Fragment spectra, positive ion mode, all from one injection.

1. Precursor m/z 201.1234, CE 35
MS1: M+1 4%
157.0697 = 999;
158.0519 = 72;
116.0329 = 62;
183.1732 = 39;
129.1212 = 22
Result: Composition C9H17N2O3+; not identified further. This scan alone may not settle the call. Much of the strong signal is not assigned to this ion. Retention time: 515 s.

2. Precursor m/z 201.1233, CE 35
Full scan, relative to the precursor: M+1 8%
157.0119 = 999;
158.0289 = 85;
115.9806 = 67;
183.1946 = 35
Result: Composition C9H17N2O3+; not identified further. This scan alone may not settle the call. Much of the strong signal is not assigned to this ion. Retention time: 503 s.

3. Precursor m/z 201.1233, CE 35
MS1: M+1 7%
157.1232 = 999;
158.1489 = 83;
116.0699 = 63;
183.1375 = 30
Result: Composition C9H17N2O3+; not identified further. This scan alone may not settle the call. Retention time: 504 s.

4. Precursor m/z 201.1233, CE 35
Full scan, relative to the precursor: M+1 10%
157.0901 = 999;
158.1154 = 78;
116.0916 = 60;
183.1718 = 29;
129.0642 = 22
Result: Best ion formula, uncertain: C9H17N2O3+. This scan alone may not settle the call. Much of the strong signal is not assigned to this ion. Retention time: 496 s.

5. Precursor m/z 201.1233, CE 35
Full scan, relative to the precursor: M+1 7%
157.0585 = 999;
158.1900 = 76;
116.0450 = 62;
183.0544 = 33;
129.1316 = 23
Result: Composition C9H17N2O3+; not identified further. This scan alone may not settle the call. Much of the strong signal is not assigned to this ion. Retention time: 502 s.

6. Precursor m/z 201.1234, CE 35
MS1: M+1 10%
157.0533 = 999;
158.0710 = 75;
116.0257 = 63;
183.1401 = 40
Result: Composition C9H17N2O3+; not identified further. This scan alone may not settle the call. Much of the strong signal is not assigned to this ion. Retention time: 506 s.

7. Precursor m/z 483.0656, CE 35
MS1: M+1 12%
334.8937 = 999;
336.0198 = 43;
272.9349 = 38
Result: Reads as inorganic or metal-containing ion. Confidence 0.65. Retention time: 750 s.

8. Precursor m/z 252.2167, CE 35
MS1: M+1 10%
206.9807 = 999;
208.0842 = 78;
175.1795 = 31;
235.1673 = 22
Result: Reads as siloxane background ion. This scan alone may not settle the call. Confidence 0.93. Retention time: 660 s.

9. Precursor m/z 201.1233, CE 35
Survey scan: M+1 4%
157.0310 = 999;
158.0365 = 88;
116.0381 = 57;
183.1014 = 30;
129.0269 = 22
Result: Best ion formula, uncertain: C9H17N2O3+. This scan alone may not settle the call. Much of the strong signal is not assigned to this ion. Retention time: 500 s.

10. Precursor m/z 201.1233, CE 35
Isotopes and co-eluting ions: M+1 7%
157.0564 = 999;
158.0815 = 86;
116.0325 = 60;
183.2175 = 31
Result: Composition C9H17N2O3+; not identified further. This scan alone may not settle the call. Much of the strong signal is not assigned to this ion. Retention time: 510 s.

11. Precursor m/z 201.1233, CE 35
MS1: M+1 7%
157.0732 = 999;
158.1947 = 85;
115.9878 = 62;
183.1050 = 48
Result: Composition C9H17N2O3+; not identified further. This scan alone may not settle the call. Confidence 0.91. Retention time: 505 s.
Possible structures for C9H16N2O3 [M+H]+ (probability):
  1,3-bis(2-ethenoxyethyl)urea, C=COCCNC(=O)NCCOC=C (8%)
  N-(2-ethenoxyethyl)-N'-propan-2-yloxamide, C=COCCNC(=O)C(=O)NC(C)C (5%)
  something else (87%)

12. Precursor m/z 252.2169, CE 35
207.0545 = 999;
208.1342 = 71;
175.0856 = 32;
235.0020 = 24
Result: Reads as siloxane background ion. This scan alone may not settle the call. Confidence 0.93. Retention time: 659 s.

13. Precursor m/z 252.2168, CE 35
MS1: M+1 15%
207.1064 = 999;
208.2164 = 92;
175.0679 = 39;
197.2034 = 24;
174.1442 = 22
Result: Reads as siloxane background ion. This scan alone may not settle the call. Confidence 0.93. Retention time: 663 s.

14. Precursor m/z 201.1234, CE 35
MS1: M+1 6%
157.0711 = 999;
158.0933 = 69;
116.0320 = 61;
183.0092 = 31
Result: Best ion formula, uncertain: C9H17N2O3+. This scan alone may not settle the call. Much of the strong signal is not assigned to this ion. Retention time: 499 s.

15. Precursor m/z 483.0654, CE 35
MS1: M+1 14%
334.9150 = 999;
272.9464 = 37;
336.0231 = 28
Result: Reads as inorganic or metal-containing ion. Confidence 0.65. Retention time: 751 s.

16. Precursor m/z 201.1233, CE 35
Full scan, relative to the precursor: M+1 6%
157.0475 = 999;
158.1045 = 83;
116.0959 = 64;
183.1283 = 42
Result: Composition C9H17N2O3+; not identified further. This scan alone may not settle the call. Much of the strong signal is not assigned to this ion. Retention time: 511 s.

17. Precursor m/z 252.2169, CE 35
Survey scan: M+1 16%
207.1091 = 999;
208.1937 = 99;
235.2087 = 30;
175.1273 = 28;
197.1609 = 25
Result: Reads as siloxane background ion. This scan alone may not settle the call. Confidence 0.93. Retention time: 662 s.

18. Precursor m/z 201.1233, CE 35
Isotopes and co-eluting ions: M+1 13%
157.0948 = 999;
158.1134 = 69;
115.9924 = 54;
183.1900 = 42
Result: Composition C9H17N2O3+; not identified further. This scan alone may not settle the call. Much of the strong signal is not assigned to this ion. Retention time: 497 s.

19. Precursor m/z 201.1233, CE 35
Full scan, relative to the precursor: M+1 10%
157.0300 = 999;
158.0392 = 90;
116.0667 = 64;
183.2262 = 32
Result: Composition C9H17N2O3+; not identified further. This scan alone may not settle the call. Much of the strong signal is not assigned to this ion. Retention time: 507 s.

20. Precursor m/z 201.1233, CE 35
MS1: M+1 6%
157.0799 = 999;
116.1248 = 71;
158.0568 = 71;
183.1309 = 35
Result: Best ion formula, uncertain: C9H17N2O3+. This scan alone may not settle the call. Much of the strong signal is not assigned to this ion. Retention time: 501 s.

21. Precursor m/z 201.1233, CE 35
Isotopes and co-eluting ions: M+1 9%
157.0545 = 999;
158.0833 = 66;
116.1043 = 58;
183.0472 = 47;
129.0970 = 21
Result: Composition C9H17N2O3+; not identified further. This scan alone may not settle the call. Much of the strong signal is not assigned to this ion. Retention time: 514 s.

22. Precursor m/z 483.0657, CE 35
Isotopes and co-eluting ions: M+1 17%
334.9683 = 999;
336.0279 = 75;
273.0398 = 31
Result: Reads as inorganic or metal-containing ion. Confidence 0.65. Retention time: 752 s.

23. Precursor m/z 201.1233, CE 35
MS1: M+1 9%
157.0856 = 999 (C8H13O3+ (loss of CH4N2));
158.1226 = 81;
116.0560 = 58;
183.1259 = 47;
129.0478 = 25
Result: Best ion formula, uncertain: C9H17N2O3+. Confidence 0.75. Retention time: 498 s.

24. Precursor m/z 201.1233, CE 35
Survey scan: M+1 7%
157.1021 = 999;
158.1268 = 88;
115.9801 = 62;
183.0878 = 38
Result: Composition C9H17N2O3+; not identified further. This scan alone may not settle the call. Much of the strong signal is not assigned to this ion. Retention time: 509 s.

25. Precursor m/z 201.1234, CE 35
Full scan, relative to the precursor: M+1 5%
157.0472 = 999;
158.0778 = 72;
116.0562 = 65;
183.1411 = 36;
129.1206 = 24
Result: Composition C9H17N2O3+; not identified further. This scan alone may not settle the call. Much of the strong signal is not assigned to this ion. Retention time: 508 s.

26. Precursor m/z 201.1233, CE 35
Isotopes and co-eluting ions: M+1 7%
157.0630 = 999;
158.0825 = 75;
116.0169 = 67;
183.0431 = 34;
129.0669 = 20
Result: Composition C9H17N2O3+; not identified further. This scan alone may not settle the call. Much of the strong signal is not assigned to this ion. Retention time: 512 s.

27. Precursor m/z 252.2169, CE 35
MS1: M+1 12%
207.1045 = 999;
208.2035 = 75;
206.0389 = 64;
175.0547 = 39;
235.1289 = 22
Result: Reads as siloxane background ion. This scan alone may not settle the call. Confidence 0.93. Retention time: 661 s.

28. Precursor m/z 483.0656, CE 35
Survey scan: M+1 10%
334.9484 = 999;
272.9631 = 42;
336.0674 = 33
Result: Reads as inorganic or metal-containing ion. Confidence 0.65. Retention time: 768 s.

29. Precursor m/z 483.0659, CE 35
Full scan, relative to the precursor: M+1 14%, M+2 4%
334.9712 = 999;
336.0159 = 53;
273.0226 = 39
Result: Reads as inorganic or metal-containing ion. Confidence 0.65. Retention time: 754 s.

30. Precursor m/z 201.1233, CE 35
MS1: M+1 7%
157.0863 = 999 (C8H13O3+ (loss of CH4N2));
158.0967 = 80;
116.0251 = 70;
183.1874 = 40
Result: Best ion formula, uncertain: C9H17N2O3+. Confidence 0.66. Retention time: 513 s.

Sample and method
Listed for the study as a whole: Lotus japonicus, blank sample
Instrument: LTQ-FT (Thermo Fisher Scientific)
This injection: tissue: flower; ecotype: MG-20; organism: Lotus japonicus
Study: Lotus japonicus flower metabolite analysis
